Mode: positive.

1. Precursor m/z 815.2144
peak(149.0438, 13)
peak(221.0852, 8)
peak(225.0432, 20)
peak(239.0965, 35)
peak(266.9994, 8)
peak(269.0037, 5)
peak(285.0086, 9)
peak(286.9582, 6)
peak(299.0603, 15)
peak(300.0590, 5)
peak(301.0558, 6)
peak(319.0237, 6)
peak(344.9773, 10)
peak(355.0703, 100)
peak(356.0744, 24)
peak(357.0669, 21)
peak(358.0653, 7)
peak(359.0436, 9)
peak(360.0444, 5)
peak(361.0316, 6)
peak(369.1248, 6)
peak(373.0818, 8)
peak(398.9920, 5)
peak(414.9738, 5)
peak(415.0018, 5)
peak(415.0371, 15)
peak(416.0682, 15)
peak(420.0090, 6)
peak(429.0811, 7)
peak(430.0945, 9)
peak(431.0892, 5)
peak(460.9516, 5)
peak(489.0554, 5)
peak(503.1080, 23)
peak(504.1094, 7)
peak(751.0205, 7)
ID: Reads as siloxane background ion. Retention time: 410 s.

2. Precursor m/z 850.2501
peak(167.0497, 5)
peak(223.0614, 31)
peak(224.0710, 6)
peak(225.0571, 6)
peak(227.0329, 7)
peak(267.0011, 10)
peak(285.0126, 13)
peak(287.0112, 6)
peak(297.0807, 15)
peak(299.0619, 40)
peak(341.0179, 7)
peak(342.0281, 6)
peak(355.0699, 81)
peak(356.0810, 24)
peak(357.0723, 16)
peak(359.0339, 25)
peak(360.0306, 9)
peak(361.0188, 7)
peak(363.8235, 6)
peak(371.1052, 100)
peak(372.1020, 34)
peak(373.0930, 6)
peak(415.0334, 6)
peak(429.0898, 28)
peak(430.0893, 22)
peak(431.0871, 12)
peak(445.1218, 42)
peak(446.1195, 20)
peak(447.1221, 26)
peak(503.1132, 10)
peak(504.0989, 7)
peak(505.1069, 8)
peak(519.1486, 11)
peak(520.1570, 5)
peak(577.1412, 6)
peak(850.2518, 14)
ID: Reads as siloxane background ion. This scan alone may not settle the call. Retention time: 409 s.

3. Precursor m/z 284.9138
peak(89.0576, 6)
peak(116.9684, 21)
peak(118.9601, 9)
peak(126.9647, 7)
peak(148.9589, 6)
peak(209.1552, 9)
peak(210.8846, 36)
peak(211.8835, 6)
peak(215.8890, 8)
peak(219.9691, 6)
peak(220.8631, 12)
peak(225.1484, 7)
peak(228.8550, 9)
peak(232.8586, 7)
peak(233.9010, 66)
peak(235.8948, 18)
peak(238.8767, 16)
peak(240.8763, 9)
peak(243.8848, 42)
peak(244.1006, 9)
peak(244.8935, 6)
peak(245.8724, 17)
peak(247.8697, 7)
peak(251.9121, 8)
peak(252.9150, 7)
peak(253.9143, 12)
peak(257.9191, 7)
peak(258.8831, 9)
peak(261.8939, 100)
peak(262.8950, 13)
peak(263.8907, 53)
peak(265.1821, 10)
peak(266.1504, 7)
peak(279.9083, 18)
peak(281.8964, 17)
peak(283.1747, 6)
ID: Reads as inorganic or metal-containing ion. This scan alone may not settle the call. Retention time: 413 s.

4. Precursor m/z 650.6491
peak(172.9931, 6)
peak(248.2498, 6)
peak(251.2577, 6)
peak(254.2452, 5) C16H32NO+
peak(254.8568, 5)
peak(264.2675, 100) C18H34N+
peak(265.2735, 16)
peak(266.2704, 5)
peak(282.2797, 15) C18H36NO+
peak(292.2938, 6)
peak(293.3091, 7)
peak(296.3078, 6)
peak(320.0535, 7)
peak(337.1056, 31)
peak(349.3712, 9)
peak(368.3812, 5)
peak(377.3889, 5)
peak(378.9607, 5)
peak(421.2360, 5)
peak(422.9409, 6)
peak(425.2528, 5)
peak(439.2547, 8)
peak(457.0019, 9)
peak(495.4632, 6)
peak(526.9592, 7)
peak(533.9240, 6)
peak(614.6336, 19)
peak(615.6506, 11)
peak(626.0051, 6)
peak(632.6337, 99) C42H82NO2+ (H2O lost)
peak(633.6457, 44)
peak(634.6387, 15)
peak(634.6982, 6)
peak(635.6458, 8)
peak(636.6417, 7)
peak(648.6227, 12)
ID: A weak lead: Cer 42:1;O2, C42H83NO3, [M+H]+. Retention time: 410 s.

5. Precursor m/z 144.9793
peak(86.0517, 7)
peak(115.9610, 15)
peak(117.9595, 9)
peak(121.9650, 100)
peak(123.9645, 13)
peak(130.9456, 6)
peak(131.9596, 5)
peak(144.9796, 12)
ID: Reads as inorganic or metal-containing ion. This scan alone may not settle the call. Retention time: 417 s.

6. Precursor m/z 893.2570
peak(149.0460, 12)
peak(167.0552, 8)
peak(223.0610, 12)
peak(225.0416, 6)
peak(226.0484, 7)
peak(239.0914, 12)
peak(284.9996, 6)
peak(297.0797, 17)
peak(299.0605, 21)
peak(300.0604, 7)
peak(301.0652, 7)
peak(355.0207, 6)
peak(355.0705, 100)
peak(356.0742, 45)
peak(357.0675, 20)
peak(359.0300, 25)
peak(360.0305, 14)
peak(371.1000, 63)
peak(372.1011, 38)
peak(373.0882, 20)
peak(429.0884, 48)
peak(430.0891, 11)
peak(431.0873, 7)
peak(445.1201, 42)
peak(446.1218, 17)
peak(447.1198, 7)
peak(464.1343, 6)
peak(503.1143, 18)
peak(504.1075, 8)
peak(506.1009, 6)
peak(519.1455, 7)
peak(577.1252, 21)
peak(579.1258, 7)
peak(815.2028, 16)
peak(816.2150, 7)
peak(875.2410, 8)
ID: Reads as siloxane background ion. This scan alone may not settle the call. Retention time: 410 s.

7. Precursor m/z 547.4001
peak(113.1303, 13) C8H17+
peak(117.9972, 2)
peak(193.0123, 20) C9H5O5+
peak(217.0939, 2)
peak(253.9801, 2)
peak(304.9092, 3)
peak(305.1388, 100) C17H21O5+
peak(306.1425, 24)
peak(307.1382, 4)
peak(323.1488, 21) C17H23O6+
peak(324.1535, 10)
peak(346.1660, 2)
peak(360.9408, 2)
peak(435.2897, 5)
peak(436.2753, 3)
peak(504.0584, 2)
peak(505.0731, 3)
peak(524.9697, 2)
peak(528.0073, 2)
peak(545.0598, 2)
peak(545.2390, 4)
peak(545.3232, 3)
peak(545.4057, 2)
peak(545.5782, 3)
ID: C33H55O6+; most likely C33H54O6 as [M+H]+. No structure assigned. Likely class: Benzene and substituted derivatives. Retention time: 430 s.
Ranked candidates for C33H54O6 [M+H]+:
- Tris(2-ethylhexyl)trimellitate, CCCCC(CC)COC(=O)c1ccc(C(=O)OCC(CC)CCCC)c(C(=O)OCC(CC)CCCC)c1: 0.30
- trioctyl benzene-1,2,4-tricarboxylate, CCCCCCCCOC(=O)c1ccc(C(=O)OCCCCCCCC)c(C(=O)OCCCCCCCC)c1: 0.14
- tris(6-methylheptyl) benzene-1,2,4-tricarboxylate, CC(C)CCCCCOC(=O)c1ccc(C(=O)OCCCCCC(C)C)c(C(=O)OCCCCCC(C)C)c1: 0.09
- trioctan-2-yl benzene-1,2,4-tricarboxylate, CCCCCCC(C)OC(=O)c1ccc(C(=O)OC(C)CCCCCC)c(C(=O)OC(C)CCCCCC)c1: 0.04
- none of these: 0.43

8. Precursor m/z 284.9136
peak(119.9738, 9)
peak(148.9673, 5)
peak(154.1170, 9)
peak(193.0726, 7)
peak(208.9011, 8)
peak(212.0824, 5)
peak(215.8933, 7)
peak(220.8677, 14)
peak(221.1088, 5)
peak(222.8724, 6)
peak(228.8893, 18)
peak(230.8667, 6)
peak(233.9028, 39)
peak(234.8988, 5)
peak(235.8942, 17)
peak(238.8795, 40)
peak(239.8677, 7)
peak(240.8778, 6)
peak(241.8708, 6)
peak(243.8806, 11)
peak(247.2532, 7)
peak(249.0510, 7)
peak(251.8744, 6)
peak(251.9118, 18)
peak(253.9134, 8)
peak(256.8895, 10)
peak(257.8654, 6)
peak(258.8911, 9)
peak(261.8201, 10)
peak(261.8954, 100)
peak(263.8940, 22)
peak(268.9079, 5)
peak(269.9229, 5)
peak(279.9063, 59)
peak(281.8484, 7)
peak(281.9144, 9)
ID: Reads as inorganic or metal-containing ion. Retention time: 400 s.

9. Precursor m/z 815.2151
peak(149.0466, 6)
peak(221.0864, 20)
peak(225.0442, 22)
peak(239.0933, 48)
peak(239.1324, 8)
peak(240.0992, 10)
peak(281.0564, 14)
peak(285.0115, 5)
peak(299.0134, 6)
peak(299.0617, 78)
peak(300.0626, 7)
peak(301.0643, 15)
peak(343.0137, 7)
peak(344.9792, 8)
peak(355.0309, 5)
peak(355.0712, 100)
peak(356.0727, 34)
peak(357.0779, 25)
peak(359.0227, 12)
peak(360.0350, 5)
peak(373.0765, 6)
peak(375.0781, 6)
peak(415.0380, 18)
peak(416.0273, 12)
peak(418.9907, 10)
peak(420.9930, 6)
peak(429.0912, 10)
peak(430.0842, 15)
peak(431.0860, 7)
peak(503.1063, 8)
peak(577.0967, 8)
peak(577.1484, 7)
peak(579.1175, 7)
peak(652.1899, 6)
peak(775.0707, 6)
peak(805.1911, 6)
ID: Reads as siloxane background ion. Retention time: 408 s.

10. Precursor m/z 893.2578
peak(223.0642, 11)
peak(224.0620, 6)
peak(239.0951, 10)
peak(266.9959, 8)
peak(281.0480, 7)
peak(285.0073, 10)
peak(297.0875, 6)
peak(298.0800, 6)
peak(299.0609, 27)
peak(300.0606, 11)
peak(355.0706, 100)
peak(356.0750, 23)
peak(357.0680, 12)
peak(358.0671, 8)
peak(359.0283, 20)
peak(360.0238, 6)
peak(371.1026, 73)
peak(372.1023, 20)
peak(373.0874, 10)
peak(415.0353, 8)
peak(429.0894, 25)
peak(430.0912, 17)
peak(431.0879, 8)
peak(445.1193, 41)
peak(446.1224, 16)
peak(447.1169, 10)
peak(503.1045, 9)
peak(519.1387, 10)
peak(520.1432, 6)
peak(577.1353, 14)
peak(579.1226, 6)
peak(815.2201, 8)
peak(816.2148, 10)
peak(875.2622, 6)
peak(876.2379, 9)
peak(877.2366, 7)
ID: Reads as siloxane background ion. This scan alone may not settle the call. Retention time: 409 s.

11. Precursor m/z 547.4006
peak(95.0832, 2)
peak(113.1311, 8) C8H17+
peak(114.1327, 3)
peak(180.9764, 2)
peak(181.0496, 2)
peak(193.0125, 23) C9H5O5+
peak(195.0175, 3)
peak(201.0576, 3)
peak(211.0237, 7) C9H7O6+
peak(248.0182, 2)
peak(249.9200, 2)
peak(296.1584, 2)
peak(302.6799, 4)
peak(305.1398, 100) C17H21O5+
peak(306.1429, 24)
peak(307.1428, 6)
peak(311.3080, 2)
peak(323.1504, 29) C17H23O6+
peak(325.1610, 4)
peak(329.1382, 4)
peak(338.0348, 2)
peak(346.1717, 2)
peak(369.2110, 3)
peak(378.7190, 3)
peak(395.1076, 2)
peak(425.2579, 3)
peak(437.7711, 3)
peak(477.5094, 3)
peak(491.8924, 2)
peak(519.7157, 2)
peak(524.3961, 2)
peak(524.4286, 3)
peak(525.0224, 3)
peak(525.4058, 2)
peak(544.4306, 2)
peak(547.4002, 3) C33H55O6+ (precursor)
ID: C33H55O6+; most likely C33H54O6 as [M+H]+. No structure assigned. Retention time: 430 s.
Ranked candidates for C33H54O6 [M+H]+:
- Tris(2-ethylhexyl)trimellitate, CCCCC(CC)COC(=O)c1ccc(C(=O)OCC(CC)CCCC)c(C(=O)OCC(CC)CCCC)c1: 0.30
- trioctyl benzene-1,2,4-tricarboxylate, CCCCCCCCOC(=O)c1ccc(C(=O)OCCCCCCCC)c(C(=O)OCCCCCCCC)c1: 0.14
- tris(6-methylheptyl) benzene-1,2,4-tricarboxylate, CC(C)CCCCCOC(=O)c1ccc(C(=O)OCCCCCC(C)C)c(C(=O)OCCCCCC(C)C)c1: 0.09
- trioctan-2-yl benzene-1,2,4-tricarboxylate, CCCCCCC(C)OC(=O)c1ccc(C(=O)OC(C)CCCCCC)c(C(=O)OC(C)CCCCCC)c1: 0.04
- none of these: 0.43

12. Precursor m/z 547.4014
peak(83.0792, 4)
peak(113.1318, 7) C8H17+
peak(156.9867, 3)
peak(192.8927, 6)
peak(193.0129, 8) C9H5O5+
peak(195.0167, 5)
peak(211.0175, 3)
peak(233.1369, 6) C11H21O5+
peak(253.2713, 6)
peak(268.1465, 6)
peak(278.1195, 4)
peak(279.2422, 4)
peak(305.1399, 100) C17H21O5+
peak(306.1400, 20)
peak(307.1109, 4)
peak(307.1457, 4)
peak(308.0792, 6)
peak(308.1430, 3)
peak(322.1787, 4)
peak(323.1460, 29) C17H23O6+
peak(327.0090, 5)
peak(331.8177, 4)
peak(337.1755, 5)
peak(353.2380, 4)
peak(353.9310, 4)
peak(397.0525, 4)
peak(435.0077, 3)
peak(437.0705, 4)
peak(456.0549, 4)
peak(480.0479, 5)
peak(480.4730, 4)
peak(483.9592, 3)
peak(502.9909, 3)
peak(507.0052, 3)
peak(507.9818, 4)
peak(545.3655, 5)
ID: C33H55O6+; most likely C33H54O6 as [M+H]+. No structure assigned. Retention time: 429 s.
Ranked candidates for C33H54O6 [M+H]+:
- Tris(2-ethylhexyl)trimellitate, CCCCC(CC)COC(=O)c1ccc(C(=O)OCC(CC)CCCC)c(C(=O)OCC(CC)CCCC)c1: 0.45
- trioctyl benzene-1,2,4-tricarboxylate, CCCCCCCCOC(=O)c1ccc(C(=O)OCCCCCCCC)c(C(=O)OCCCCCCCC)c1: 0.21
- trioctan-2-yl benzene-1,2,4-tricarboxylate, CCCCCCC(C)OC(=O)c1ccc(C(=O)OC(C)CCCCCC)c(C(=O)OC(C)CCCCCC)c1: 0.03
- none of these: 0.31

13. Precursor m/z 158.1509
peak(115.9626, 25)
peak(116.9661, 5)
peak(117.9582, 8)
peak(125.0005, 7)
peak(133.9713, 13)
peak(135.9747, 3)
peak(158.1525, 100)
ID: Reads as inorganic or metal-containing ion. Retention time: 418 s.

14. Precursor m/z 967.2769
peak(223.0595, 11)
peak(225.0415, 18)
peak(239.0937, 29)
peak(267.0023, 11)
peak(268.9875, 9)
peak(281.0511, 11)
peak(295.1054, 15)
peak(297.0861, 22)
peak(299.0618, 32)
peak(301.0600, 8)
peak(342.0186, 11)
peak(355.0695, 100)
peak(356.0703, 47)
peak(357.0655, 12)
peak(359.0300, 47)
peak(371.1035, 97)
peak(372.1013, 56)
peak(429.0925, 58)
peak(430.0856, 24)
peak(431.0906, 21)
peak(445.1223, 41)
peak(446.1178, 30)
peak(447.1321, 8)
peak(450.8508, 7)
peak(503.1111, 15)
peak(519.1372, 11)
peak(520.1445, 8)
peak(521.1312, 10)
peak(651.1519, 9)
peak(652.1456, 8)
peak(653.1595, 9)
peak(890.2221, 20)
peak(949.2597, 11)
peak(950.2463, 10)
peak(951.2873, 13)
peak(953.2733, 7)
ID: Neutral losses: NH3 to 950.2463, H2O to 949.2597. Retention time: 437 s.

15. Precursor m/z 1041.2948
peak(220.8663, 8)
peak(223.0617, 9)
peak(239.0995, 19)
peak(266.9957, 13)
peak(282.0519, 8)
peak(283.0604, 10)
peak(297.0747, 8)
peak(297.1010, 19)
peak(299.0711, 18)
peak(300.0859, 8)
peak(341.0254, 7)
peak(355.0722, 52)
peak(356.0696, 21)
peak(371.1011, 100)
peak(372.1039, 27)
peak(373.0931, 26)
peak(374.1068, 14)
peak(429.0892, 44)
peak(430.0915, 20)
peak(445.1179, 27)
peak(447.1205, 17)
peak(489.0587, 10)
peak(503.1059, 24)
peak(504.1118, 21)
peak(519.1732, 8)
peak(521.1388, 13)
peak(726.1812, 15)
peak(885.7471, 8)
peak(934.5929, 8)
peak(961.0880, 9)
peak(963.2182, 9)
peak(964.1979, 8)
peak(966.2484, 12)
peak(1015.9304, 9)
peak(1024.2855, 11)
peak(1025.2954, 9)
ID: Reads as siloxane background ion. This scan alone may not settle the call. Retention time: 407 s.

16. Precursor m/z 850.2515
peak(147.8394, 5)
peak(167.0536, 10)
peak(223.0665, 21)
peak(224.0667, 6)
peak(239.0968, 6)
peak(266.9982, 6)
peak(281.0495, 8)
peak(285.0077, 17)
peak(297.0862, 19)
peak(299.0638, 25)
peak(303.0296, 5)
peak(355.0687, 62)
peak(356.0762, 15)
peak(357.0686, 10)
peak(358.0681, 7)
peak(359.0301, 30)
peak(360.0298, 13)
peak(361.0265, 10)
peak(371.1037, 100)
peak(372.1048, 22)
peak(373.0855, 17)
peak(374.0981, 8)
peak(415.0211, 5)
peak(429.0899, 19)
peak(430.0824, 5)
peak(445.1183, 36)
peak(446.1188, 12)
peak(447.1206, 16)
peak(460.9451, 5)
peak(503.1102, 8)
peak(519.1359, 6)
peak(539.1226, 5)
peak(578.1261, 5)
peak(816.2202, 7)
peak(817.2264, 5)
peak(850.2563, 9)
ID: Reads as siloxane background ion. This scan alone may not settle the call. Retention time: 410 s.

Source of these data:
Mass spectrometer: maXis
Run type: blank
Data set: DrugMetabolism
